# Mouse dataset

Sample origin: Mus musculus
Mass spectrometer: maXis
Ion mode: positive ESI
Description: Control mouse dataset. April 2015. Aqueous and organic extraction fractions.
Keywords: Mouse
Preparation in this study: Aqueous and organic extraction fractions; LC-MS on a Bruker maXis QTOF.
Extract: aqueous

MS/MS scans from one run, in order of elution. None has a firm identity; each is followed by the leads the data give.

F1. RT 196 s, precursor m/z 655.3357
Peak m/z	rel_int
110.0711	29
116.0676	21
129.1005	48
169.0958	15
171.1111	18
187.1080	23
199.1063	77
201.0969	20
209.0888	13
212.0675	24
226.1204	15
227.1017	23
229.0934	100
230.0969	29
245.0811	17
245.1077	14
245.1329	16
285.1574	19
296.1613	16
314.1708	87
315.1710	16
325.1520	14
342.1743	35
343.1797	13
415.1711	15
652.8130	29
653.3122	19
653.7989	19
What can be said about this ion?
Tentative composition C28H47N8O10+. Estimated probability 0.66.
Peaks: 110.0711 = C5H8N3+; 169.0958 = C8H13N2O2+; 171.1111 = C8H15N2O2+; 199.1063 = C9H15N2O3+; 201.0969 = C7H13N4O3+; 212.0675 = C9H6N7+; 226.1204 = C15H16NO+; 229.0934 = C9H9N8+; 245.0811 = C15H9N4+; 245.1329 = C8H17N6O3+; 285.1574 = C17H21N2O2+

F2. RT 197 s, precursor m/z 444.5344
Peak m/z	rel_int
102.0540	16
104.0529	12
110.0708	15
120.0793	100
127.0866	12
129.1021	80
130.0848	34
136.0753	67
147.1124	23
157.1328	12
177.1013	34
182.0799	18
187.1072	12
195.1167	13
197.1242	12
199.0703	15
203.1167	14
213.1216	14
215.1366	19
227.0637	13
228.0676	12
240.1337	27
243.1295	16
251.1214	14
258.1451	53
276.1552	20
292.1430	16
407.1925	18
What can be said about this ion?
By mass alone: 157.1328 C8H17N2O+, 136.0753 C8H10NO+, 127.0866 C6H11N2O+, 102.0540 C4H8NO2+. Possible markers: 136.0753 (tyrosine immonium). Formula: undetermined. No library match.

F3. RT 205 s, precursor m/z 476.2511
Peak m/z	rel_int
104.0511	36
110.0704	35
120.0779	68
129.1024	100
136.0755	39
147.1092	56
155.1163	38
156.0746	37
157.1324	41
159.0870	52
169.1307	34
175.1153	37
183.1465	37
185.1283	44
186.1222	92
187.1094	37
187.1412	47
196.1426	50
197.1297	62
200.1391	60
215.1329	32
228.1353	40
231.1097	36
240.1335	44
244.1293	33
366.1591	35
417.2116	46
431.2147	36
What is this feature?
By mass alone: 136.0755 C8H10NO+, 110.0704 C5H8N3+. Possible markers: 136.0755 (tyrosine immonium), 110.0704 (histidine immonium). Formula: undetermined. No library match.

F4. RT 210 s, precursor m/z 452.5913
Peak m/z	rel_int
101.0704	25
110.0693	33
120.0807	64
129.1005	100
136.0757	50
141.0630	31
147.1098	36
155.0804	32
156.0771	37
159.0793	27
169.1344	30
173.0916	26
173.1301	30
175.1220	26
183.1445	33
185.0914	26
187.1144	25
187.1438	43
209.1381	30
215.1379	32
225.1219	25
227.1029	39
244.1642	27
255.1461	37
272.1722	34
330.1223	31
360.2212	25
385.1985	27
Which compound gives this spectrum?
By mass alone: 136.0757 C8H10NO+, 101.0704 C4H9N2O+. Possible markers: 136.0757 (tyrosine immonium). Formula: undetermined. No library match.

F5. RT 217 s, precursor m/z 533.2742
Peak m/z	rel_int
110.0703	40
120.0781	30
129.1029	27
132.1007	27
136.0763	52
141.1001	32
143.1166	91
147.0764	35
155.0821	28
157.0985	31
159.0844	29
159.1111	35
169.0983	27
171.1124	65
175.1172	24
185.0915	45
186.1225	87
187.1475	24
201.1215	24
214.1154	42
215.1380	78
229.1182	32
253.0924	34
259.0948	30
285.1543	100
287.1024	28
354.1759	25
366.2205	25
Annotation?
By mass alone: 110.0703 C5H8N3+. Possible markers: 110.0703 (histidine immonium). Formula: undetermined. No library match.

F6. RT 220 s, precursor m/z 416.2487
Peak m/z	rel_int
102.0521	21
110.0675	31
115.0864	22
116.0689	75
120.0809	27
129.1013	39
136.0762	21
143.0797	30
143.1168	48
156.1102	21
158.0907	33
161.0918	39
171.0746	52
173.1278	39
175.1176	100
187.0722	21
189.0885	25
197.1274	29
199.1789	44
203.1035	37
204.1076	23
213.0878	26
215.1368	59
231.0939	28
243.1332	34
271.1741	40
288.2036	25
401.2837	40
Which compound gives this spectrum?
By mass alone: 171.0746 C7H11N2O3+, 158.0907 C6H12N3O2+, 115.0864 C5H11N2O+. Formula: undetermined. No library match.

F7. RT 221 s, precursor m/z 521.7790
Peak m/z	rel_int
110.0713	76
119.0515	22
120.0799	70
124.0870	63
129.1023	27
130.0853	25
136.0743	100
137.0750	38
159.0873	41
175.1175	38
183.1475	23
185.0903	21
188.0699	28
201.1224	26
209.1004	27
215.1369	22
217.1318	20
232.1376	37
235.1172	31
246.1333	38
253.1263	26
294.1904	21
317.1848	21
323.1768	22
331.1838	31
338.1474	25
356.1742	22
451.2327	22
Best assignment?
Formula: undetermined. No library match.

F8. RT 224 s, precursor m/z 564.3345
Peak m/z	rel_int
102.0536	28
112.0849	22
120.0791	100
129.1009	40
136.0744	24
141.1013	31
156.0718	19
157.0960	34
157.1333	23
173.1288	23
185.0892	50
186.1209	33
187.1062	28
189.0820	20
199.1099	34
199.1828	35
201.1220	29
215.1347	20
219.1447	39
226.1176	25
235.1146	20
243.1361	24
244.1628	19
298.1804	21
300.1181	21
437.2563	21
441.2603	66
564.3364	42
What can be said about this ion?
By mass alone: 157.1333 C8H17N2O+, 102.0536 C4H8NO2+. Formula: undetermined. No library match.
